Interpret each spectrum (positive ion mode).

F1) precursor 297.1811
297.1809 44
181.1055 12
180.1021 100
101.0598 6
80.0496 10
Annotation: C15H25N2O4+; most likely C15H24N2O4 as [M+H]+. No structure assigned. A better scan would help confirm this. Estimated probability 0.72. Retention time: 2.4 min.
Peaks: 80.0496 C5H6N+ | 101.0598 C5H9O2+ loss of C10H16N2O2 | 180.1021 C10H14NO2+ loss of C5H11NO2 | 297.1809 C15H25N2O4+ precursor

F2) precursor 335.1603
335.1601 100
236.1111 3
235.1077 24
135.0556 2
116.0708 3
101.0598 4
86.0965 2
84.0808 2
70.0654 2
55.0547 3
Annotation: C17H23N2O5+; most likely C17H22N2O5 as [M+H]+. No structure assigned. A better scan would help confirm this. Estimated probability 0.73. Retention time: 2.4 min.
Peaks: 55.0547 C4H7+ | 70.0654 C4H8N+ | 84.0808 C5H10N+ | 86.0965 C5H12N+ | 101.0598 C5H9O2+ | 116.0708 C5H10NO2+ | 135.0556 C7H7N2O+ | 235.1077 C12H15N2O3+ loss of C5H8O2 | 335.1601 C17H23N2O5+ precursor

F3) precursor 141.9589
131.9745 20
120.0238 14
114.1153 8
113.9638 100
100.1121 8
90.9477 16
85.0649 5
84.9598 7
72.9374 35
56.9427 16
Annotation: Likely inorganic or metal-containing ion. Estimated probability 0.80. Retention time: 2.4 min.

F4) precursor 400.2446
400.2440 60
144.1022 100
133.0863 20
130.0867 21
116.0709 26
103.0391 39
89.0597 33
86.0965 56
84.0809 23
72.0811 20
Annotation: Ion formula probably C19H34N3O6+. Estimated probability 0.58. Retention time: 2.4 min.
Peaks: 72.0811 C4H10N+ | 84.0809 C5H10N+ | 86.0965 C5H12N+ | 89.0597 C4H9O2+ | 103.0391 C4H7O3+ | 116.0709 C5H10NO2+ | 130.0867 C6H12NO2+ | 133.0863 C6H13O3+ | 144.1022 C7H14NO2+ | 400.2440 C19H34N3O6+ precursor

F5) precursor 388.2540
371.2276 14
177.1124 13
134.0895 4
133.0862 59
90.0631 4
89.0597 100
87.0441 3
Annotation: [M+NH4]+ of C16H34O9, probably Octaethylene glycol, OCCOCCOCCOCCOCCOCCOCCOCCO. Class: Organooxygen compounds. Estimated probability 0.90. Retention time: 2.4 min.
Peaks: 89.0597 C4H9O2+ (*CCOCCO) | 133.0862 C6H13O3+ (*CCOCCOCCO) | 177.1124 C8H17O4+ (*CCOCCOCCOCCO) | 371.2276 C16H35O9+ loss of NH3
Structure candidates for C16H34O9 [M+NH4]+, most likely first: Octaethylene glycol, OCCOCCOCCOCCOCCOCCOCCOCCO (90%) | none of these (10%)

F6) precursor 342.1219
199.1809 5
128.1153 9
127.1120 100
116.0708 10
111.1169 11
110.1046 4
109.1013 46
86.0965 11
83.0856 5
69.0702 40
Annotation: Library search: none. Candidate ion formulas, none certain: C12H24NO8S+ (82% of fragment height). If C12H24NO8S+: assigned ions: 127.1120 C8H15O+, 111.1169 C8H15+, 109.1013 C8H13+, 83.0856 C6H11+, 69.0702 C5H9+. Retention time: 2.4 min.

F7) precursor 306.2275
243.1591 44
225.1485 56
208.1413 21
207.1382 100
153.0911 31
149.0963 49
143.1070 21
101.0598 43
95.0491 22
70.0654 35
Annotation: Ion formula probably C15H32NO5+. Estimated probability 0.81. Retention time: 2.4 min.
Peaks: 95.0491 C6H7O+ | 101.0598 C5H9O2+ | 143.1070 C8H15O2+ loss of C7H17NO3 | 149.0963 C10H13O+ loss of C5H19NO4 | 153.0911 C9H13O2+ loss of C6H19NO3 | 207.1382 C13H19O2+ loss of C2H13NO3 | 225.1485 C13H21O3+ loss of C2H11NO2 | 243.1591 C13H23O4+ loss of C2H9NO

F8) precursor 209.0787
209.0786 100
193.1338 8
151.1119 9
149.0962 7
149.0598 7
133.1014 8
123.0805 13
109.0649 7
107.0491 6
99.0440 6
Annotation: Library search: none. Formula: undetermined. Fragments with one fitting formula: 123.0805 C8H11O+, 109.0649 C7H9O+, 99.0440 C5H7O2+. Retention time: 2.4 min.

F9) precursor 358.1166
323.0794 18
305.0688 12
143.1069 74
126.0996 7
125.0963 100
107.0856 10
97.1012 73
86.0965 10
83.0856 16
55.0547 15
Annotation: Ion formula probably C12H24NO9S+. This ion alone may not settle the call. Estimated probability 0.70. Retention time: 2.5 min.
Peaks: 55.0547 C4H7+ | 83.0856 C6H11+ | 97.1012 C7H13+ | 107.0856 C8H11+ | 125.0963 C8H13O+ | 143.1069 C8H15O2+ | 305.0688 C12H17O7S+ loss of 2 H2O + NH3 | 323.0794 C12H19O8S+ loss of H2O + NH3

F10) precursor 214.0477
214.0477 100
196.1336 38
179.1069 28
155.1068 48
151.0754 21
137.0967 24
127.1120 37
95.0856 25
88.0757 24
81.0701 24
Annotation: Ion formula C10H9NNaO3+; adduct and structure open. This ion alone may not settle the call. Some main peaks are unassigned, so the spectrum may be mixed. Retention time: 2.5 min.

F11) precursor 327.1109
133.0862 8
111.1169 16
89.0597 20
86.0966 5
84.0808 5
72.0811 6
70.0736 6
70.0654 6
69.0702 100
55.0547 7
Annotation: Ion formula probably C12H23O8S+. This ion alone may not settle the call. Estimated probability 0.71. Retention time: 2.5 min.
Peaks: 55.0547 C4H7+ | 69.0702 C5H9+ | 89.0597 C4H9O2+ | 111.1169 C8H15+ | 133.0862 C6H13O3+ loss of C6H10O5S

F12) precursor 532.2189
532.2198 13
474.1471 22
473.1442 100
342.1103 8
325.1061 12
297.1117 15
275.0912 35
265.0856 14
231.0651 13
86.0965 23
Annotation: Ion formula probably C27H34NO10+. A better scan would help confirm this. Estimated probability 0.65. Retention time: 2.5 min.
Peaks: 86.0965 C5H12N+ | 231.0651 C13H11O4+ | 265.0856 C17H13O3+ | 275.0912 C15H15O5+ | 297.1117 C18H17O4+ | 325.1061 C19H17O5+ | 473.1442 C24H25O10+ loss of C3H9N | 532.2198 C27H34NO10+ precursor

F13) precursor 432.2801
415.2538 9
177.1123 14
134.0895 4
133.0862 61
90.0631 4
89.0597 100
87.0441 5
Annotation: [M+NH4]+ of C18H38O10, probably Nonaethylene glycol, OCCOCCOCCOCCOCCOCCOCCOCCOCCO. Class: Organooxygen compounds. Estimated probability 0.88. Retention time: 2.5 min.
Peaks: 87.0441 C4H7O2+ | 89.0597 C4H9O2+ (*CCOCCO) | 133.0862 C6H13O3+ (*CCOCCOCCO) | 177.1123 C8H17O4+ (*CCOCCOCCOCCO) | 415.2538 C18H39O10+ loss of NH3
Structure candidates for C18H38O10 [M+NH4]+, most likely first: Nonaethylene glycol, OCCOCCOCCOCCOCCOCCOCCOCCOCCO (88%) | none of these (12%)

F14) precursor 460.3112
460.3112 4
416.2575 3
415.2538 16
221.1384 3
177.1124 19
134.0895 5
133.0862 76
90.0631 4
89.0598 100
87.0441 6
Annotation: [M+NH4]+ of C20H42O10; best candidate, uncertain: PEG-10EO, CCOCCOCCOCCOCCOCCOCCOCCOCCOCCO. Estimated probability 0.55. Retention time: 2.5 min.
Peaks: 87.0441 C4H7O2+ | 89.0598 C4H9O2+ | 133.0862 C6H13O3+ | 177.1124 C8H17O4+ | 415.2538 C18H39O10+ loss of C2H7N | 460.3112 C20H46NO10+ precursor
Structure candidates for C20H42O10 [M+NH4]+, most likely first: PEG-10EO, CCOCCOCCOCCOCCOCCOCCOCCOCCOCCO (55%) | none of these (45%)

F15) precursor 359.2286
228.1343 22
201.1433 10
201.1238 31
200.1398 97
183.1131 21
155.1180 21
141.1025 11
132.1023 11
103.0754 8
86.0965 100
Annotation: [M+H]+ of C16H30N4O5; a weak lead is Asn-Leu-Ile, CCC(C)C(NC(=O)C(CC(C)C)NC(=O)C(N)CC(N)=O)C(=O)O or something close to it. Class: Polypeptides. Estimated probability 0.52. Retention time: 2.5 min.
Peaks: 86.0965 C5H12N+ | 103.0754 C5H11O2+ | 132.1023 C6H14NO2+ | 141.1025 C7H13N2O+ | 155.1180 C8H15N2O+ | 183.1131 C9H15N2O2+ loss of C7H16N2O3 | 200.1398 C9H18N3O2+ loss of C7H13NO3 | 201.1238 C9H17N2O3+ loss of C7H14N2O2 | 228.1343 C10H18N3O3+ loss of C6H13NO2

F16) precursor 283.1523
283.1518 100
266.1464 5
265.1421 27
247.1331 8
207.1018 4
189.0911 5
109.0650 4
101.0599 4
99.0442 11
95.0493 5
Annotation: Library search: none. Formula: undetermined. Precursor loses H2O to 265.1421. Fragments with one fitting formula: 109.0650 C7H9O+, 101.0599 C5H9O2+, 99.0442 C5H7O2+, 95.0493 C6H7O+. Retention time: 2.5 min.

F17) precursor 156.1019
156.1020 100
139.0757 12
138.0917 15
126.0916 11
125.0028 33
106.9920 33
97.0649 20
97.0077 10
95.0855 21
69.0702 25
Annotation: C8H14NO2+; most likely C8H13NO2 as [M+H]+. No structure assigned. Estimated probability 0.80. Retention time: 2.5 min.
Peaks: 69.0702 C5H9+ loss of C3H5NO2 | 95.0855 C7H11+ loss of CH3NO2 | 97.0649 C6H9O+ loss of C2H5NO | 126.0916 C7H12NO+ loss of CH2O | 138.0917 C8H12NO+ loss of H2O | 139.0757 C8H11O2+ loss of NH3 | 156.1020 C8H14NO2+ precursor

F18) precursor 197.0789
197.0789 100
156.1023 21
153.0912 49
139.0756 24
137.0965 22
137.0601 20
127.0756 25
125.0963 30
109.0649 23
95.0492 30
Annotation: Ion formula probably C8H14NaO4+. A better scan would help confirm this. Estimated probability 0.85. Retention time: 2.5 min.
Peaks: 95.0492 C6H7O+ loss of C2H7NaO3 | 109.0649 C7H9O+ loss of CH5NaO3 | 127.0756 C7H11O2+ loss of CH3NaO2 | 137.0601 C8H9O2+ loss of H5NaO2 | 139.0756 C8H11O2+ loss of H3NaO2 | 197.0789 C8H14NaO4+ precursor

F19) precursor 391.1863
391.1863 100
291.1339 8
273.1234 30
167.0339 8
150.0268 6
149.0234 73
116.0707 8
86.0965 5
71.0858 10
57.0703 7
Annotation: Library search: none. Candidate ion formulas, none certain: C20H27N2O6+ (96% of fragment height). If C20H27N2O6+: assigned ions: 291.1339 C15H19N2O4+, 273.1234 C15H17N2O3+, 167.0339 C8H7O4+, 149.0234 C8H5O3+, 116.0707 C5H10NO2+, 86.0965 C5H12N+, 71.0858 C5H11+, 57.0703 C4H9+. Retention time: 2.6 min.

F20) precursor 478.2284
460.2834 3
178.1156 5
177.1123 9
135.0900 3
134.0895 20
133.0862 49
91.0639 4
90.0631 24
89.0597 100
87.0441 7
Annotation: [M+NH4]+ of C21H32O11; a weak lead is CC(CCc1ccc(O)cc1)OC1OC(COC2OCC(O)(CO)C2O)C(O)C(O)C1O or something close to it. Estimated probability 0.69. Retention time: 2.6 min.
Peaks: 87.0441 C4H7O2+ | 89.0597 C4H9O2+ | 133.0862 C6H13O3+ | 177.1123 C8H17O4+
Structure candidates for C21H32O11 [M+NH4]+, most likely first: CC(CCc1ccc(O)cc1)OC1OC(COC2OCC(O)(CO)C2O)C(O)C(O)C1O (20%) | none of these (80%)

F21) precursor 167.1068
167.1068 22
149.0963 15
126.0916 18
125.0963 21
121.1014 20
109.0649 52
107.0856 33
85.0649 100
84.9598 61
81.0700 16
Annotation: C10H15O2+; most likely C10H14O2 as [M+H]+. No structure assigned. Estimated probability 0.81. Retention time: 2.6 min.
Peaks: 81.0700 C6H9+ loss of C4H6O2 | 85.0649 C5H9O+ loss of C5H6O | 107.0856 C8H11+ loss of C2H4O2 | 109.0649 C7H9O+ loss of C3H6O | 121.1014 C9H13+ loss of CH2O2 | 125.0963 C8H13O+ loss of C2H2O | 149.0963 C10H13O+ loss of H2O | 167.1068 C10H15O2+ precursor

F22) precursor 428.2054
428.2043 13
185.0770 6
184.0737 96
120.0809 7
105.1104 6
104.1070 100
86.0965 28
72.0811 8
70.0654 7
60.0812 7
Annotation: Likely the lipid LPC 9:1;O2 (C17H34NO9P, [M+H]+). Estimated probability 0.77. Retention time: 2.6 min.
Peaks: 60.0812 C3H10N+ | 70.0654 C4H8N+ | 72.0811 C4H10N+ | 86.0965 C5H12N+ | 104.1070 C5H14NO+ | 120.0809 C8H10N+ | 184.0737 C5H15NO4P+ | 428.2043 C17H35NO9P+ precursor

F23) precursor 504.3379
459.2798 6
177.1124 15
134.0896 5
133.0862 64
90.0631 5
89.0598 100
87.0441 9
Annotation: [M+NH4]+ of C22H46O11; best candidate, uncertain: CCOCCOCCOCCOCCOCCOCCOCCOCCOCCOCCO. Class: Organooxygen compounds. Estimated probability 0.64. Retention time: 2.6 min.
Peaks: 87.0441 C4H7O2+ | 89.0598 C4H9O2+ | 133.0862 C6H13O3+ | 177.1124 C8H17O4+ | 459.2798 C20H43O11+ loss of C2H7N
Structure candidates for C22H46O11 [M+NH4]+, most likely first: CCOCCOCCOCCOCCOCCOCCOCCOCCOCCOCCO (64%) | OCCOCCOCCOCCOCCCCOCCOCCOCCOCCOCCO (3%) | none of these (33%)

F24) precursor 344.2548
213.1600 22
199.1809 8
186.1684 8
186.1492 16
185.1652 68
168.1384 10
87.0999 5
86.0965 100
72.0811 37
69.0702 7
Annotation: [M+H]+ of C17H33N3O4; a weak lead is Val-Leu-Ile, CCC(C)C(NC(=O)C(CC(C)C)NC(=O)C(N)C(C)C)C(=O)O or something close to it. Estimated probability 0.52. Retention time: 2.6 min.
Peaks: 69.0702 C5H9+ | 72.0811 C4H10N+ | 86.0965 C5H12N+ | 168.1384 C10H18NO+ loss of C7H16N2O3 | 185.1652 C10H21N2O+ loss of C7H13NO3 | 186.1492 C10H20NO2+ loss of C7H14N2O2 | 199.1809 C11H23N2O+ loss of C6H11NO3 | 213.1600 C11H21N2O2+ loss of C6H13NO2
Structure candidates for C17H33N3O4 [M+H]+, most likely first: Val-Ile-Ile, CCC(C)C(NC(=O)C(NC(=O)C(N)C(C)C)C(C)CC)C(=O)O (6%) | Val-Ile-Leu, CCC(C)C(NC(=O)C(N)C(C)C)C(=O)NC(CC(C)C)C(=O)O (4%) | Val-Leu-Ile, CCC(C)C(NC(=O)C(CC(C)C)NC(=O)C(N)C(C)C)C(=O)O (3%) | none of these (87%)

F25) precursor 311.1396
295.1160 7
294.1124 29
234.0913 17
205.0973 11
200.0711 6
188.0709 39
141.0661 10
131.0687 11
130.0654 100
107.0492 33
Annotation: [M+H]+ of C18H18N2O3; a weak lead is O=C(O)C(Cc1c[nH]c2ccccc12)NCc1ccc(O)cc1 or something close to it. Estimated probability 0.52. Retention time: 2.6 min.
Peaks: 107.0492 C7H7O+ | 130.0654 C9H8N+ loss of C9H11NO3 | 141.0661 C6H9N2O2+ loss of C12H10O | 188.0709 C11H10NO2+ loss of C7H9NO | 200.0711 C12H10NO2+ loss of C6H9NO | 205.0973 C11H13N2O2+ loss of C7H6O | 234.0913 C16H12NO+ loss of C2H7NO2 | 294.1124 C18H16NO3+ loss of NH3
Structure candidates for C18H18N2O3 [M+H]+, most likely first: O=C(O)C(Cc1c[nH]c2ccccc12)NCc1ccc(O)cc1 (31%) | none of these (69%)

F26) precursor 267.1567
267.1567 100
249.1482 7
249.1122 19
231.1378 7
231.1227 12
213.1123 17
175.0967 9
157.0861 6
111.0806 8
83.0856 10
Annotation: C13H24NaO4+; most likely C13H24O4 as [M+Na]+. No structure assigned. A better scan would help confirm this. Estimated probability 0.75. Retention time: 2.6 min.
Peaks: 83.0856 C6H11+ loss of C7H13NaO4 | 111.0806 C7H11O+ loss of C6H13NaO3 | 157.0861 C8H13O3+ loss of C5H11NaO | 175.0967 C8H15O4+ loss of C5H9Na | 267.1567 C13H24NaO4+ precursor

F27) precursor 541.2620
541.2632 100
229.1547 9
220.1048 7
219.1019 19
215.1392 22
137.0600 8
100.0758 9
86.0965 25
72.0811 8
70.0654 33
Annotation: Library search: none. Formula: undetermined. Fragments with one fitting formula: 100.0758 C5H10NO+, 86.0965 C5H12N+, 72.0811 C4H10N+, 70.0654 C4H8N+. Retention time: 2.7 min.

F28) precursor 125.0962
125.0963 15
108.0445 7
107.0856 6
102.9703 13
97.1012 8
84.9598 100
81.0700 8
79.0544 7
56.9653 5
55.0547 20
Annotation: Ion formula probably C8H13O+. Possibly formed in the source. Some main peaks are unassigned, so the spectrum may be mixed. Retention time: 2.7 min.

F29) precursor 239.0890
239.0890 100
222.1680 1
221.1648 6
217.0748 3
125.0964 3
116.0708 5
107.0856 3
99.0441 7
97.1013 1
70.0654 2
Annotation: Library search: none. Formula: undetermined. Fragments with one fitting formula: 125.0964 C8H13O+, 116.0708 C5H10NO2+, 107.0856 C8H11+, 99.0441 C5H7O2+, 97.1013 C7H13+, 70.0654 C4H8N+. Retention time: 2.7 min.

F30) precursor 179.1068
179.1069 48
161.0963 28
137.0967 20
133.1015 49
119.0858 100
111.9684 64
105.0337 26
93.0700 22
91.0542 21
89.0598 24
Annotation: C11H15O2+; most likely C11H14O2 as [M+H]+. No structure assigned. Estimated probability 0.86. Retention time: 2.7 min.
Peaks: 91.0542 C7H7+ loss of C4H8O2 | 93.0700 C7H9+ loss of C4H6O2 | 105.0337 C7H5O+ loss of C4H10O | 119.0858 C9H11+ loss of C2H4O2 | 133.1015 C10H13+ loss of CH2O2 | 137.0967 C9H13O+ loss of C2H2O | 161.0963 C11H13O+ loss of H2O | 179.1069 C11H15O2+ precursor

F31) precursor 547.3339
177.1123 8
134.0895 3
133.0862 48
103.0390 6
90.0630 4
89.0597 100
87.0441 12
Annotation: [M+H]+ of C24H50O13, probably dodecaethylene glycol, OCCOCCOCCOCCOCCOCCOCCOCCOCCOCCOCCOCCO. Class: Organooxygen compounds. Estimated probability 0.84. Retention time: 2.7 min.
Peaks: 87.0441 C4H7O2+ | 89.0597 C4H9O2+ (*CCOCCO) | 103.0390 C4H7O3+ | 133.0862 C6H13O3+ (*CCOCCOCCO) | 177.1123 C8H17O4+ (*CCOCCOCCOCCO)
Structure candidates for C24H50O13 [M+H]+, most likely first: dodecaethylene glycol, OCCOCCOCCOCCOCCOCCOCCOCCOCCOCCOCCOCCO (84%) | none of these (16%)

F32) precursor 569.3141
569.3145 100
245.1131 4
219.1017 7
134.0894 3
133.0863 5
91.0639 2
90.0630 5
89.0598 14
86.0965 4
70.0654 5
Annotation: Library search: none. Formula: undetermined. Fragments with one fitting formula: 133.0863 C6H13O3+, 89.0598 C4H9O2+, 86.0965 C5H12N+, 70.0654 C4H8N+. Retention time: 2.7 min.

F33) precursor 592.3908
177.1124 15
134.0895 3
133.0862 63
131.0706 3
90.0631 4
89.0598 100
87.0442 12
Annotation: C26H58NO13+; most likely C26H54O13 as [M+NH4]+. No structure assigned. Class: Organooxygen compounds. Estimated probability 0.77. Retention time: 2.7 min.
Peaks: 87.0442 C4H7O2+ | 89.0598 C4H9O2+ | 133.0862 C6H13O3+ | 177.1124 C8H17O4+
Structure candidates for C26H54O13 [M+NH4]+, most likely first: CCOCCOCCOCCOCCOCCOCCOCCOCCOCCOCCOCCOCCO (43%) | OCCOCCOCCOCCOCCOCCCCOCCOCCOCCOCCOCCOCCO (5%) | none of these (52%)

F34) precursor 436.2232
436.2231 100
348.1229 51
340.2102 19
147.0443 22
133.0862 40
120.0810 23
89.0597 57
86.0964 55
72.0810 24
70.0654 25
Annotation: Ion formula probably C25H30N3O4+. Estimated probability 0.81. Retention time: 2.8 min.
Peaks: 70.0654 C4H8N+ | 72.0810 C4H10N+ | 86.0964 C5H12N+ | 120.0810 C8H10N+ | 147.0443 C9H7O2+ | 348.1229 C21H18NO4+ loss of C4H12N2 | 436.2231 C25H30N3O4+ precursor

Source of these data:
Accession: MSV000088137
